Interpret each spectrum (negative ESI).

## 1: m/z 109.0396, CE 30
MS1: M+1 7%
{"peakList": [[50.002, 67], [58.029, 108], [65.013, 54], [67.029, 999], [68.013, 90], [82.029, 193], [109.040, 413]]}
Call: Precursor loses HCN to 82.029, C2H2O to 67.029. Fragments with one fitting formula: 68.013 C3H2NO-, 67.029 C3H3N2-. RT 1.0 min.

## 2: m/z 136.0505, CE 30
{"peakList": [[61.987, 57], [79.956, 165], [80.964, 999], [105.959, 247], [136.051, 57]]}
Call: Best ion formula, uncertain: C6H6N3O-. The spectrum may be mixed. RT 1.0 min.

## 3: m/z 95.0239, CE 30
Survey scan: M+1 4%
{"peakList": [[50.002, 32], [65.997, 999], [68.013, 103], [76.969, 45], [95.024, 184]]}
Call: Precursor loses HCN to 68.013. Fragment formulas: 68.013 C3H2NO-, 65.997 C3NO-. Likely formula C4H4N2O ([M-H]-, ion C4H3N2O-). (p = 0.86). RT 1.0 min.

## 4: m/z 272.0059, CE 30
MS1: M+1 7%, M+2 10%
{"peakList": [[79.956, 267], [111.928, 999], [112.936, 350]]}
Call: Best ion formula, uncertain: C10H10NO4S2-. (p = 0.59). RT 1.0 min.

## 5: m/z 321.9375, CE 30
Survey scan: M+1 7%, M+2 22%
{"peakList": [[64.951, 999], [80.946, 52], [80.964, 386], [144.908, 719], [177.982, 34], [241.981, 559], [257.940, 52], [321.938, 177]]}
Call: Likely inorganic or metal-containing ion. (p = 0.80). RT 1.1 min.

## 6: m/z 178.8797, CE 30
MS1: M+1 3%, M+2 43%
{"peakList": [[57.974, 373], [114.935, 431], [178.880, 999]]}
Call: Likely inorganic or metal-containing ion. A better scan would help confirm this. (p = 0.78). RT 1.1 min.

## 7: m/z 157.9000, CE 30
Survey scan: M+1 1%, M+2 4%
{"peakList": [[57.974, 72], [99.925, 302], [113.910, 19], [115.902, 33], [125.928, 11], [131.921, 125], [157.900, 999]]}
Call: Likely inorganic or metal-containing ion. (p = 0.80). RT 1.1 min.

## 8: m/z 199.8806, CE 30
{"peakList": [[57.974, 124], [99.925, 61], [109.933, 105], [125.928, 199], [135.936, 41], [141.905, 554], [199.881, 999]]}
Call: Likely inorganic or metal-containing ion. (p = 0.80). RT 1.1 min.

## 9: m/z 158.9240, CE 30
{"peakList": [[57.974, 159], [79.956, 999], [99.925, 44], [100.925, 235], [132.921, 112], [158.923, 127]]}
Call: Likely inorganic or metal-containing ion. (p = 0.80). RT 1.1 min.

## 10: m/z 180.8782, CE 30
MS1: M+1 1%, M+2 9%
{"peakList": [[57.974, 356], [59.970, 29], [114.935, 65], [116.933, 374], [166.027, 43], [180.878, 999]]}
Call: Likely inorganic or metal-containing ion. (p = 0.80). RT 1.1 min.

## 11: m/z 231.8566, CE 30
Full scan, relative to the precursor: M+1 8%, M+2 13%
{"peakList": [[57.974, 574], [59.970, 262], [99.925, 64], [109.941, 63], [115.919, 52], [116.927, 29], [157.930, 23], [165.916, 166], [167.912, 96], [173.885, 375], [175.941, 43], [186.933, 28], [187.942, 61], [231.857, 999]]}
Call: Likely inorganic or metal-containing ion. (p = 0.80). RT 1.1 min.

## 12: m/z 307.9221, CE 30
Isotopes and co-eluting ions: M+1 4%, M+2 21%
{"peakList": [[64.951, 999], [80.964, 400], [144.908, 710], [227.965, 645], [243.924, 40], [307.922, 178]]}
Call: Likely inorganic or metal-containing ion. (p = 0.80). RT 1.1 min.

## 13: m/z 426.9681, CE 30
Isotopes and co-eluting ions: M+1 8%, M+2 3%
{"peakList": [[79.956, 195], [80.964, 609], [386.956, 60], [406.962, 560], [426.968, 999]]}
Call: Likely inorganic or metal-containing ion. (p = 0.80). RT 1.1 min.

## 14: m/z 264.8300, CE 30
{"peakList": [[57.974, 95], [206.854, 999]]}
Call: Likely inorganic or metal-containing ion. A better scan would help confirm this. (p = 0.78). RT 1.1 min.

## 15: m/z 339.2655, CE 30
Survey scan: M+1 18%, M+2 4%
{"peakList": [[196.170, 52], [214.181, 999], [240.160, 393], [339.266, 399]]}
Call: Likely CUDA (internal standard), O=C(O)CCCCCCCCCCCNC(=O)NC1CCCCC1 or a close isomer (C19H36N2O3, [M-H]-). (p = 0.75). RT 1.1 min.
Candidates for C19H36N2O3 [M-H]-, with the chance of each: CUDA (internal standard), O=C(O)CCCCCCCCCCCNC(=O)NC1CCCCC1, p=0.75; not listed, p=0.25

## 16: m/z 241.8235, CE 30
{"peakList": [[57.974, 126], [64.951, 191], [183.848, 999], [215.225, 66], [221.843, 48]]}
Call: Likely inorganic or metal-containing ion. (p = 0.80). RT 1.1 min.

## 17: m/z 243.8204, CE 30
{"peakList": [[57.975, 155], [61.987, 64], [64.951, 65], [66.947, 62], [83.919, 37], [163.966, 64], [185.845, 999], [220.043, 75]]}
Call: Likely inorganic or metal-containing ion. (p = 0.65). RT 1.1 min.

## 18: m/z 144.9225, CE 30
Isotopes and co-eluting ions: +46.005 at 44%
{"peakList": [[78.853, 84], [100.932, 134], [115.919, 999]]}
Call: Likely inorganic or metal-containing ion. (p = 0.80). RT 1.1 min.

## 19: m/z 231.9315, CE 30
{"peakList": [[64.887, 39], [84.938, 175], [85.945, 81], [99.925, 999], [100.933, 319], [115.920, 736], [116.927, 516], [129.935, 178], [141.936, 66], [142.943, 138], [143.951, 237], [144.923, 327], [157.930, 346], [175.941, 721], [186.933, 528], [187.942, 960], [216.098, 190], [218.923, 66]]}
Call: Likely inorganic or metal-containing ion. (p = 0.80). RT 1.1 min.

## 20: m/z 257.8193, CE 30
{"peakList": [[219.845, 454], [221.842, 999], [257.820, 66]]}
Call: Likely inorganic or metal-containing ion. (p = 0.80). RT 1.1 min.

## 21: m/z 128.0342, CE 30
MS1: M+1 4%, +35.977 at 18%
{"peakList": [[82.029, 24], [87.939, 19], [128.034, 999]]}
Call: Precursor loses CH2O2 to 82.029. The ion is C5H6NO3-. A better scan would help confirm this. (p = 0.96). RT 1.1 min.

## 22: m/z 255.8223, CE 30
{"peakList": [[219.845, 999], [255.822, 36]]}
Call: Likely inorganic or metal-containing ion. A better scan would help confirm this. (p = 0.78). RT 1.1 min.

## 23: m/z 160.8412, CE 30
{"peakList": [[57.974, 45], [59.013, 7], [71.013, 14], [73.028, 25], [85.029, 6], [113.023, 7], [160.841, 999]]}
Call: Likely inorganic or metal-containing ion. A better scan would help confirm this. (p = 0.74). RT 1.1 min.

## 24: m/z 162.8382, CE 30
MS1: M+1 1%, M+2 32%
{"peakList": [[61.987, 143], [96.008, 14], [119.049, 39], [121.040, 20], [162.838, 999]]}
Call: Likely inorganic or metal-containing ion. A better scan would help confirm this. (p = 0.78). RT 1.1 min.

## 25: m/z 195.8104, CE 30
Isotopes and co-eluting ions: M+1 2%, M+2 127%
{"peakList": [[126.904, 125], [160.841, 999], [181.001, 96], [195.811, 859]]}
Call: Likely inorganic or metal-containing ion. (p = 0.80). RT 1.1 min.

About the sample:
Species: Arabidopsis thaliana
Mass spectrometer: Thermo Q Exactive HF hybrid Orbitrap
Method: HILIC amide, negative mode
Material: plant tissue
Study: Arabidopsis Nit1 knockout metabolomics
